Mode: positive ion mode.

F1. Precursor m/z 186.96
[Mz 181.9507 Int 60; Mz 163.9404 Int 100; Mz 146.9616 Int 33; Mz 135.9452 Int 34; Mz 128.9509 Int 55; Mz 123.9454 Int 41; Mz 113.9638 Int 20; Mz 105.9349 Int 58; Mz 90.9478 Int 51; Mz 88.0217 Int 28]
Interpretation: Likely inorganic or metal-containing ion. Confidence 0.80. Retention 115 s.

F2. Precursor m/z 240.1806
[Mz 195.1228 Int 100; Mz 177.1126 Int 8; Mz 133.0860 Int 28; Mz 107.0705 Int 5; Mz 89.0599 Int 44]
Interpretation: Unknown. Retention 97 s.

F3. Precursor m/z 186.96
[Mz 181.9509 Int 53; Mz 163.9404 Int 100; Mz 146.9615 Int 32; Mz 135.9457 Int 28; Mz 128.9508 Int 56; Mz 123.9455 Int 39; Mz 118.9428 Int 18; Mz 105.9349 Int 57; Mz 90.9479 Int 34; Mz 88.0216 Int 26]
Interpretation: Likely inorganic or metal-containing ion. Confidence 0.80. Retention 98 s.

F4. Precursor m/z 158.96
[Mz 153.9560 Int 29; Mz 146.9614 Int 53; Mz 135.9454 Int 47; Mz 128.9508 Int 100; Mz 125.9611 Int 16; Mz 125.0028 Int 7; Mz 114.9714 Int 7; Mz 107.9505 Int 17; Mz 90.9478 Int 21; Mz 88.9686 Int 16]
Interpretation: Likely inorganic or metal-containing ion. Confidence 0.80. Retention 100 s.

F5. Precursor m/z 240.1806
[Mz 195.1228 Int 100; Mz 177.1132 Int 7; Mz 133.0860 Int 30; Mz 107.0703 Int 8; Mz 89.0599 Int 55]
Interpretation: By mass alone: 107.0703 C4H11O3+. Retention 91 s.

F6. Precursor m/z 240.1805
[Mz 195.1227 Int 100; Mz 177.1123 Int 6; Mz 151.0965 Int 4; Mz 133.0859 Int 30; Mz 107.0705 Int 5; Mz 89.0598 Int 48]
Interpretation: Unassigned. Retention 102 s.

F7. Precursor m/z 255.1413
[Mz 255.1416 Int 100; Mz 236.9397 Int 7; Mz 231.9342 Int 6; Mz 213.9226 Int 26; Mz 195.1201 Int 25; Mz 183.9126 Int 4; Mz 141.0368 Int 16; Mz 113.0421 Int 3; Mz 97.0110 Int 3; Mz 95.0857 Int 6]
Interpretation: By mass alone: 95.0857 C7H11+. Retention 120 s.

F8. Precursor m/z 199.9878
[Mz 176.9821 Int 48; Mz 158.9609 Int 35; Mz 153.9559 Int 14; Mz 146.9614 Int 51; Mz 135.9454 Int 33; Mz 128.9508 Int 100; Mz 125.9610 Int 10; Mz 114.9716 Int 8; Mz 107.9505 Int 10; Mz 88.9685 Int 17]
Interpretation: Likely inorganic or metal-containing ion. Confidence 0.80. Retention 107 s.

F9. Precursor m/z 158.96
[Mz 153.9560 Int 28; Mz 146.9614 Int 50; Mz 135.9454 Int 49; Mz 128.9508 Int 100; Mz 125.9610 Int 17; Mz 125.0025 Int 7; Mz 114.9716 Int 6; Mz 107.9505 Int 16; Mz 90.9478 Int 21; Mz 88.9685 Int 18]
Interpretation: Likely inorganic or metal-containing ion. Confidence 0.80. Retention 111 s.

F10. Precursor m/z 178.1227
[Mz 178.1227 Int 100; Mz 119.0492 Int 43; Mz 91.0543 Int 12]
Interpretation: By mass alone: 91.0543 C7H7+. Possible markers: 91.0543 (benzyl or tropylium). Retention 93 s.

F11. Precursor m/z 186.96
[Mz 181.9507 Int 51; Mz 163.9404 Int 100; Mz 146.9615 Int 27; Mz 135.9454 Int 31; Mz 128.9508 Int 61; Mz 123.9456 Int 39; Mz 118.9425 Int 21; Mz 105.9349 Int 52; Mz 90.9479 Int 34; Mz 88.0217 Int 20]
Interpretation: Likely inorganic or metal-containing ion. Confidence 0.80. Retention 103 s.

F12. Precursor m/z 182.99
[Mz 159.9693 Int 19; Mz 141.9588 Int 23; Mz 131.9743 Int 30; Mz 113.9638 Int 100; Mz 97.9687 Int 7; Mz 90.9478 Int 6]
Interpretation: Likely inorganic or metal-containing ion. Confidence 0.80. Retention 100 s.

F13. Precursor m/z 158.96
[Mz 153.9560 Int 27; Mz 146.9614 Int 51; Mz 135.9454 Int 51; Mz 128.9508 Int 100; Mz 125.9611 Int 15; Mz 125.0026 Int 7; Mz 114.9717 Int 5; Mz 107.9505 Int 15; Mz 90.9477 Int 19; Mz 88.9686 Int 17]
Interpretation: Likely inorganic or metal-containing ion. Confidence 0.80. Retention 90 s.

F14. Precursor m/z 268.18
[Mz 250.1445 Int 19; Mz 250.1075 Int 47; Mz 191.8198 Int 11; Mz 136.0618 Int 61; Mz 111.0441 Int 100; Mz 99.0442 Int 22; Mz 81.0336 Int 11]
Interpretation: No annotation. Retention 114 s.

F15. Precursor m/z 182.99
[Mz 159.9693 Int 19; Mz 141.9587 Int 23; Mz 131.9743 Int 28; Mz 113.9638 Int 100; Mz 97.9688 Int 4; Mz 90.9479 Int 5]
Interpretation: Likely inorganic or metal-containing ion. Confidence 0.80. Retention 111 s.

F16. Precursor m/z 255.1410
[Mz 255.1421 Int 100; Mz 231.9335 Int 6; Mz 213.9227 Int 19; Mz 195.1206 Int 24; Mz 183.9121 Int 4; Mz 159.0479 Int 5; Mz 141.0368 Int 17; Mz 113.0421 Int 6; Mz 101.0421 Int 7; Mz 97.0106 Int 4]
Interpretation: Unassigned. Retention 126 s.

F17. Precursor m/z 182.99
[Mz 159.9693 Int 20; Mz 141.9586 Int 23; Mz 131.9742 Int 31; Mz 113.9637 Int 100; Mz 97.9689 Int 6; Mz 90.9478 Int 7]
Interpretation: Likely inorganic or metal-containing ion. Confidence 0.80. Retention 89 s.

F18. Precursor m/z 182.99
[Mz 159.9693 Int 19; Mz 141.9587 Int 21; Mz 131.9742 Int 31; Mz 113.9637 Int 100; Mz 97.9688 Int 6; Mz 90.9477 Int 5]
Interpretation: Likely inorganic or metal-containing ion. Confidence 0.80. Retention 106 s.

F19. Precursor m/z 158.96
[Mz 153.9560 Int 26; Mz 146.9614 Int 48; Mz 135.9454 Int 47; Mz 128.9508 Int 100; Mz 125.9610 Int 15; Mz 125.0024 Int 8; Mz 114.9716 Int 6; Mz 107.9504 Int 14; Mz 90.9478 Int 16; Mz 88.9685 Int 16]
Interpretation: Likely inorganic or metal-containing ion. Confidence 0.80. Retention 123 s.

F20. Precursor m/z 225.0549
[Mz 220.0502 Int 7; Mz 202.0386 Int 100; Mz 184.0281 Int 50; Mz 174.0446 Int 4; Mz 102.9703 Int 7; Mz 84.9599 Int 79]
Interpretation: Probably not a sample metabolite as such: calcium adduct ion, CaC8H13N2O3+. Confidence 0.78. Retention 98 s.

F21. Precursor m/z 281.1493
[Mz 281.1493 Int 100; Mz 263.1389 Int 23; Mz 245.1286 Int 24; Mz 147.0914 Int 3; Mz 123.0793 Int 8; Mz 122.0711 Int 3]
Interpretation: By mass alone: 147.0914 C9H11N2+, 122.0711 C6H8N3+. Retention 122 s.

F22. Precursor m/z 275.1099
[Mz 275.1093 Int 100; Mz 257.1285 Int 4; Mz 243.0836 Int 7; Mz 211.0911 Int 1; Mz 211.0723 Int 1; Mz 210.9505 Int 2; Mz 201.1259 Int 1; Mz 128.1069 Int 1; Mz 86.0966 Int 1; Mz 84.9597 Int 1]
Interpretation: By mass alone: 86.0966 C5H12N+. Retention 125 s.

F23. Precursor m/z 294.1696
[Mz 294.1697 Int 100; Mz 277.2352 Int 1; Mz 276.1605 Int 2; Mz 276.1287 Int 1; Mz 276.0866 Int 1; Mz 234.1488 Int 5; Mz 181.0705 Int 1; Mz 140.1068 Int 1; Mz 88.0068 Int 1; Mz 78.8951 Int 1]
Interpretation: No annotation. Retention 120 s.

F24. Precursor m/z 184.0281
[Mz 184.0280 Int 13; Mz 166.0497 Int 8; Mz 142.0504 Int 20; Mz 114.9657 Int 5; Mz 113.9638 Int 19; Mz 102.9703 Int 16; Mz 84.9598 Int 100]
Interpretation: Likely inorganic or metal-containing ion. Confidence 0.80. Retention 99 s.

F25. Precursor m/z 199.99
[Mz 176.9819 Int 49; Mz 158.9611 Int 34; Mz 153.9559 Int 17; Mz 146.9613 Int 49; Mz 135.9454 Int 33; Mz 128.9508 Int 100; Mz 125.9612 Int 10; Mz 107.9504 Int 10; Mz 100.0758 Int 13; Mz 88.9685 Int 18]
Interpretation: Likely inorganic or metal-containing ion. Confidence 0.80. Retention 102 s.

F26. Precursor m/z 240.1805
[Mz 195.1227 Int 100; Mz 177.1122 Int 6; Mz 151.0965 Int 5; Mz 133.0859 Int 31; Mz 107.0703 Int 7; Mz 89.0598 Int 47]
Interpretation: By mass alone: 107.0703 C4H11O3+. Retention 107 s.

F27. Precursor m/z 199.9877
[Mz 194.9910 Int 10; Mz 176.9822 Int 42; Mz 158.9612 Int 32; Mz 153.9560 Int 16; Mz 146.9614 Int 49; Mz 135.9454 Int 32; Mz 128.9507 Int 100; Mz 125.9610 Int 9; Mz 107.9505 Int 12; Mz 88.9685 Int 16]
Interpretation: Likely inorganic or metal-containing ion. Confidence 0.80. Retention 118 s.

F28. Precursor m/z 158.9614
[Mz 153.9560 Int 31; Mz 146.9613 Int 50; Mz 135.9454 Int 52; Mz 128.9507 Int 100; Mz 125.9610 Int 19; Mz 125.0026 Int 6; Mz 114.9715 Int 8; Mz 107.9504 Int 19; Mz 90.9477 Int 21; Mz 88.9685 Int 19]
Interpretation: Likely inorganic or metal-containing ion. Confidence 0.80. Retention 106 s.

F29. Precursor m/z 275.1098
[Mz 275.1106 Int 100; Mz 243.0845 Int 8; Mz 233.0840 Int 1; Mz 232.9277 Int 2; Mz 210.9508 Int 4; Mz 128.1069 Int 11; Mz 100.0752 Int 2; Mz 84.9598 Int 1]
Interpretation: By mass alone: 128.1069 C7H14NO+. Retention 100 s.

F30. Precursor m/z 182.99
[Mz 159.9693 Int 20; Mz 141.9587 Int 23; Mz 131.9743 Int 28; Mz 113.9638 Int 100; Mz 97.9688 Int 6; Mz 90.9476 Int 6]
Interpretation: Likely inorganic or metal-containing ion. Confidence 0.80. Retention 95 s.

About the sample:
Source given for the study: environmental samples
Mass spectrometer: Q Exactive
Preparation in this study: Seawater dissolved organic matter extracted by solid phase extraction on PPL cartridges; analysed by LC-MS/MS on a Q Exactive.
Sample: setting: coral reef; extract: PPL solid phase extraction; material: coral reef seawater dissolved organic matter
Data set: Coral Reef DOM - HRAMP
Repository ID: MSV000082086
